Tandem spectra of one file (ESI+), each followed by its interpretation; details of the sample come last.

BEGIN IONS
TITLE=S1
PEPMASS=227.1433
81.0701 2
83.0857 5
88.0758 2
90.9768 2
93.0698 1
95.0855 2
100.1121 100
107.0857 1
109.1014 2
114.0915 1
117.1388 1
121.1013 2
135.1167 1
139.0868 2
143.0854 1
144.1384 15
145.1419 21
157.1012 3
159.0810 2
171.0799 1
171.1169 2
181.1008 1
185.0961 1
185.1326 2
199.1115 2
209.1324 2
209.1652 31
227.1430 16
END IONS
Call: Ion formula probably C16H19O+. This spectrum alone may not be enough to confirm it. Some main peaks are unassigned, so the spectrum may be mixed. Elutes at 10.0 min.

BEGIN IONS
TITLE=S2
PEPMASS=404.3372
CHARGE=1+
81.0701 21 C6H9+
83.0857 18 C6H11+
89.0599 12
93.0700 24 C7H9+
95.0857 35 C7H11+
97.1013 9 C7H13+
105.0701 8 C8H9+
107.0856 95 C8H11+
109.1013 55 C8H13+
119.0857 9 C9H11+
121.1013 96 C9H13+
123.1169 33 C9H15+
125.0963 8 C8H13O+
133.1013 7 C10H13+
135.1169 56 C10H15+
137.1327 16 C10H17+
139.1119 7 C9H15O+
149.1327 39 C11H17+
151.0967 24 C6H15O4+
163.1483 100 C12H19+
177.1641 13 C13H21+
181.1591 9 C12H21O+
219.2109 71 C16H27+
281.2475 9
327.1950 8
341.2112 10
355.1893 10
387.2141 8
END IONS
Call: Likely formula C22H42O5 ([M+NH4]+, ion C22H46NO5+). Elutes at 10.2 min.

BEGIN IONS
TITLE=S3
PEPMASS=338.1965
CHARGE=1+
81.0703 20 C6H9+
91.0544 86 C7H7+
95.0857 23 C7H11+
107.0857 25 C8H11+
109.1012 21 C8H13+
119.0856 21 C9H11+
121.1016 18 C9H13+
133.1014 31 C10H13+
145.1017 22 C11H13+
147.1167 24 C11H15+
159.1173 19 C12H15+
161.1327 18 C12H17+
173.1331 22 C13H17+
215.1077 20
243.1384 25 C16H19O2+ (loss of C2H9NO3)
246.1988 26 C17H26O+•
257.1903 21
261.1489 27 C16H21O3+ (loss of C2H7NO2)
261.1854 20 C17H25O2+ (loss of CH3NO3)
275.2012 53
285.1856 28
289.1429 29 C17H21O4+ (loss of CH7NO)
289.1803 32
302.2862 21
303.1597 38 C18H23O4+ (loss of H2O + NH3)
303.1960 83
321.1703 100 C18H25O5+ (loss of NH3)
321.2070 70
END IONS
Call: Ion formula probably C18H28NO5+. Elutes at 9.6 min.

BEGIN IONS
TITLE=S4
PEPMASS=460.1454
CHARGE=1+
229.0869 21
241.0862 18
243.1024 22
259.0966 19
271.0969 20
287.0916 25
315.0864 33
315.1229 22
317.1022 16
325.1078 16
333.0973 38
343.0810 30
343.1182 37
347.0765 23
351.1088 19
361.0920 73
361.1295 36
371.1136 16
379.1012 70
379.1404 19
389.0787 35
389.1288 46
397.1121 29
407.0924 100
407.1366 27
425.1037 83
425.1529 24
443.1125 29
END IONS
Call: Unassigned. Elutes at 0.7 min.

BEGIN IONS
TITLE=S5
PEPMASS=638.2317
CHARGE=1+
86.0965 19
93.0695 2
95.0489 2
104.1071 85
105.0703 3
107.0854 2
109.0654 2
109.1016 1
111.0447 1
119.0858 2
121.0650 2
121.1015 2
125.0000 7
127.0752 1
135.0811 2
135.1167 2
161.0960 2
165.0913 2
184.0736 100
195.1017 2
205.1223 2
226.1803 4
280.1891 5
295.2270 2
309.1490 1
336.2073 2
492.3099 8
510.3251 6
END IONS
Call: Fragments with one fitting formula: 104.1071 C5H14NO+, 86.0965 C5H12N+. Often a marker: 104.1071 (choline); isomers are possible. Elutes at 8.9 min.

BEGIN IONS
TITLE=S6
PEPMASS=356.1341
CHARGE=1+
83.0494 29 C5H7O+
85.0286 38 C4H5O2+
87.0441 27 C4H7O2+
97.0286 14 C5H5O2+
99.0442 48 C5H7O2+
111.0442 39 C6H7O2+
125.0599 17 C7H9O2+
129.0548 18 C6H9O3+
143.0707 21 C7H11O3+
157.0495 14 C7H9O4+
175.0753 13 C11H11O2+
201.0915 14 C13H13O2+
229.0866 16 C14H13O3+
275.0896 26
292.0827 22 C14H14NO6+ (loss of C2H8O2)
292.1198 21
293.1087 28
303.0858 25 C16H15O6+ (loss of 2 H2O + NH3)
303.1234 21
311.1235 32
320.0764 26
320.1139 30 C16H18NO6+ (loss of 2 H2O)
321.1008 71
321.1373 21
338.0853 31
338.1247 43 C16H20NO7+ (loss of H2O)
339.1124 100
356.1356 50 C16H22NO8+ (precursor)
END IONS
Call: Ion formula probably C16H22NO8+. Elutes at 2.1 min.

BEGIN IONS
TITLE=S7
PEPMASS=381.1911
107.0856 41 C8H11+
157.1016 38 C12H13+
161.0964 38 C11H13O+
165.0913 42 C10H13O2+
171.1170 46 C13H15+
187.1120 42 C13H15O+
211.1125 37
215.1070 51 C14H15O2+
215.1427 44 C15H19O+
217.1226 44 C14H17O2+
229.1234 47 C15H17O2+
243.1384 51 C16H19O2+
257.1164 38
257.1539 60 C17H21O2+
271.1331 39 C17H19O3+
282.1934 55
285.1485 59 C18H21O3+ (loss of C2H8O4)
299.1642 53 C19H23O3+ (loss of CH6O4)
303.1592 85 C18H23O4+ (loss of C2H6O3)
317.1750 84 C19H25O4+ (loss of CH2O2 + H2O)
318.1768 37
328.1620 37
331.1539 40 C19H23O5+ (loss of CH6O2)
345.1700 82 C20H25O5+ (loss of 2 H2O)
346.1726 99
363.1814 91 C20H27O6+ (loss of H2O)
364.1830 100
381.1920 58 C20H29O7+ (precursor)
END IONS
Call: Likely formula C20H28O7 ([M+H]+, ion C20H29O7+). Elutes at 6.6 min.

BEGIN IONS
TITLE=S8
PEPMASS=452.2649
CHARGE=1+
91.0544 100 C7H7+
93.0701 23 C7H9+
107.0857 29 C8H11+
109.0650 30 C7H9O+
133.1011 28 C10H13+
157.1015 24 C12H13+
161.0964 24 C11H13O+
171.1171 26 C13H15+
187.1120 23 C13H15O+
213.1273 24 C15H17O+
235.0965 83 C13H15O4+
269.1537 23
311.1647 23
339.1970 27
357.1676 35
357.2057 23 C22H29O4+ (loss of C2H9NO3)
371.1846 23 C22H27O5+ (loss of C2H11NO2)
371.2238 32
375.1790 26
385.1628 25
385.2043 29
389.1933 36
399.2183 38
403.1679 38
403.2131 25 C23H31O6+ (loss of CH7NO)
417.1881 44
417.2349 64
435.1955 40
END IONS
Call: Likely formula C24H34O7 ([M+NH4]+, ion C24H38NO7+). Elutes at 8.7 min.

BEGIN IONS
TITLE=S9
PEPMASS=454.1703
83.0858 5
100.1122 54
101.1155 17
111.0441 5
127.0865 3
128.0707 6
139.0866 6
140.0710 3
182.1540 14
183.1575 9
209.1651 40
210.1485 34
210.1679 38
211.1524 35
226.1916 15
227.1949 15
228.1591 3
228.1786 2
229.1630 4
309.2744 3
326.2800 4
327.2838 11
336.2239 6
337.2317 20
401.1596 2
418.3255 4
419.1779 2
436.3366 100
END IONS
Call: Fragments with one fitting formula: 139.0866 C7H11N2O+, 128.0707 C6H10NO2+, 100.1122 C6H14N+. Elutes at 4.5 min.

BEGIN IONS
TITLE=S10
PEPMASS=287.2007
81.0701 12 C6H9+
95.0858 13 C7H11+
119.0856 12 C9H11+
121.1016 12 C9H13+
133.1015 14 C10H13+
145.1012 12 C11H13+
149.0963 19 C10H13O+
157.1013 15 C12H13+
159.1170 12 C12H15+
171.1171 15 C13H15+
173.0963 10 C12H13O+
173.1324 11 C13H17+
185.1322 13 C14H17+
187.1122 12 C13H15O+
195.1380 23 C12H19O2+ (loss of C7H8)
196.1414 80
199.1122 14 C14H15O+ (loss of C5H12O)
213.1276 16 C15H17O+ (loss of C4H10O)
227.1432 26 C16H19O+ (loss of C3H8O)
229.1226 13 C15H17O2+ (loss of C4H10)
241.1588 18 C17H21O+ (loss of C2H6O)
245.1531 12 C16H21O2+ (loss of C3H6)
255.1380 17
255.1755 13 C18H23O+ (loss of CH4O)
269.1537 32
269.1889 13
270.1785 82
287.2007 100 C19H27O2+ (precursor)
END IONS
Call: Ion formula probably C19H27O2+. Elutes at 9.7 min.

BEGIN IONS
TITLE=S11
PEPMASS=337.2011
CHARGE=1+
97.0285 25 C5H5O2+
119.0857 6 C9H11+
123.0806 8 C8H11O+
151.0755 36 C9H11O2+
161.0963 7 C11H13O+
171.1170 7 C13H15+
175.1121 8 C12H15O+
189.1274 13 C13H17O+
207.1381 15 C13H19O2+
208.1326 6
213.1279 7
217.1224 9 C14H17O2+
231.1380 6 C15H19O2+
235.1331 89 C14H19O3+
245.1174 6
259.1330 8 C16H19O3+ (loss of C3H10O2)
273.1488 6 C17H21O3+ (loss of C2H8O2)
274.1520 6
287.1645 6 C18H23O3+ (loss of CH6O2)
301.1799 6 C19H25O3+ (loss of 2 H2O)
302.1467 6
305.1386 7
305.1751 10 C18H25O4+ (loss of CH4O)
319.1537 10
319.1909 11 C19H27O4+ (loss of H2O)
320.1567 9
320.1904 7
337.2014 100 C19H29O5+ (precursor)
END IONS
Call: Likely formula C19H28O5 ([M+H]+, ion C19H29O5+). Elutes at 7.8 min.

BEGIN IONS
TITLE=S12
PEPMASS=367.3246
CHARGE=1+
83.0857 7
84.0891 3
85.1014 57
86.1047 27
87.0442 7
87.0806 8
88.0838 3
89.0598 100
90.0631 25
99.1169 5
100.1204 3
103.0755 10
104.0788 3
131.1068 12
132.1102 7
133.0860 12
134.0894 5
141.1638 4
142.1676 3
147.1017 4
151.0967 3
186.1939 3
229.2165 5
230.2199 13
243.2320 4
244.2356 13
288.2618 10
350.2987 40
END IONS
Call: Losses from the precursor: NH3 to 350.2987. Fragments with one fitting formula: 133.0860 C6H13O3+, 131.1068 C7H15O2+, 103.0755 C5H11O2+, 89.0598 C4H9O2+, 87.0806 C5H11O+, 87.0442 C4H7O2+, 85.1014 C6H13+, 83.0857 C6H11+. Often a marker: 89.0598 (polyethylene glycol unit); isomers are possible. Elutes at 10.5 min.

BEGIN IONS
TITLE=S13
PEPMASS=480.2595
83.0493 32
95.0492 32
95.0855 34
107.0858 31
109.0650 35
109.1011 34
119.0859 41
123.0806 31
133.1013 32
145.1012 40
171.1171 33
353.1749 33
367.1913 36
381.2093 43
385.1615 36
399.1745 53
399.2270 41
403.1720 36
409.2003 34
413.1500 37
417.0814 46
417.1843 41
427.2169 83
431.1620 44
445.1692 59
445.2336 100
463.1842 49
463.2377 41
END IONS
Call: Likely formula C25H34O8 ([M+NH4]+, ion C25H38NO8+). Elutes at 7.3 min.

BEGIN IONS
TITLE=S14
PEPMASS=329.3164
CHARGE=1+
81.0701 9 C6H9+
88.0394 14 C3H6NO2+
95.0857 14 C7H11+
105.0700 9 C8H9+
107.0857 12 C8H11+
119.0854 9 C9H11+
130.1591 83 C8H20N+
140.1434 9 C9H18N+
143.0855 9
145.1016 13 C11H13+
157.1014 11
159.1169 11 C12H15+
169.1008 10
172.1696 10 C10H22NO+
184.1697 100 C11H22NO+
200.1646 42 C11H22NO2+
209.1330 11
213.1956 12 C12H25N2O+
237.1274 12
251.1435 11
255.1380 10
269.1537 20
279.1380 9
283.1686 9
297.1486 14
311.1641 19
311.2004 12
329.3167 48 C19H41N2O2+ (precursor)
END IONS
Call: Likely formula C19H40N2O2 ([M+H]+, ion C19H41N2O2+). Elutes at 9.8 min.

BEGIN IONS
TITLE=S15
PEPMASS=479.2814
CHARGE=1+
81.0701 8 C6H9+
87.0441 7
93.0699 8 C7H9+
95.0492 7 C6H7O+
95.0858 9 C7H11+
97.0648 7 C6H9O+
105.0700 8 C8H9+
107.0855 12 C8H11+
109.0648 9 C7H9O+
109.1013 10 C8H13+
115.0755 9
121.0673 9
121.1012 7 C9H13+
123.0804 7 C8H11O+
129.0912 6
133.1011 9 C10H13+
145.1013 9 C11H13+
149.0962 7 C10H13O+
157.1013 8 C12H13+
159.1172 7 C12H15+
161.0960 7 C11H13O+
171.1165 7 C13H15+
173.0963 7 C12H13O+
183.0916 21 C12H11N2+
211.0871 39 C13H11N2O+
225.1391 100 C15H17N2+
253.1356 12
436.2264 8
END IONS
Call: Likely formula C31H34N4O ([M+H]+, ion C31H35N4O+). Class: Benzene and substituted derivatives. Elutes at 9.4 min.

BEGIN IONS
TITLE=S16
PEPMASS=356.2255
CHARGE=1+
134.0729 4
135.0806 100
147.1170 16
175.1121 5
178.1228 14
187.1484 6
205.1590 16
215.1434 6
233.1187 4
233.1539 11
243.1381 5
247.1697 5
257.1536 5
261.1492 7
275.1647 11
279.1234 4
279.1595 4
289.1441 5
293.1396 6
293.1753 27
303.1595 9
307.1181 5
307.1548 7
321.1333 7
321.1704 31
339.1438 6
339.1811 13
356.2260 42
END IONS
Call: Fragments with one fitting formula: 147.1170 C11H15+, 135.0806 C9H11O+. Elutes at 7.3 min.

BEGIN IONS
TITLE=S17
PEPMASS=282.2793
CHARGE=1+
81.0701 30 C6H9+
83.0857 49 C6H11+
85.1013 10 C6H13+
86.0601 11 C4H8NO+
93.0698 13 C7H9+
95.0857 34 C7H11+
97.0651 13 C6H9O+
97.1013 50 C7H13+
100.0757 14 C5H10NO+
107.0857 14 C8H11+
109.1013 25 C8H13+
111.0806 17 C7H11O+
111.1170 23 C8H15+
114.0913 17 C6H12NO+
121.1012 19 C9H13+
123.1166 9 C9H15+
125.0961 11 C8H13O+
128.1071 8 C7H14NO+
135.1168 36 C10H15+
137.1329 7 C10H17+
142.1228 10 C8H16NO+
149.1326 25 C11H17+
153.1275 7 C10H17O+
163.1478 11
177.1638 8
247.2422 40 C18H31+ (loss of H2O + NH3)
265.2529 34 C18H33O+ (loss of NH3)
282.2795 100 C18H36NO+ (precursor)
END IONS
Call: Tentatively the lipid FA 18:1 amide (C18H35NO, [M+H]+). Elutes at 11.0 min.

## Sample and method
Source given for the study: Ocean Environmental Samples
Acquired on: Q Exactive
This injection: method: Q Exactive
Dataset: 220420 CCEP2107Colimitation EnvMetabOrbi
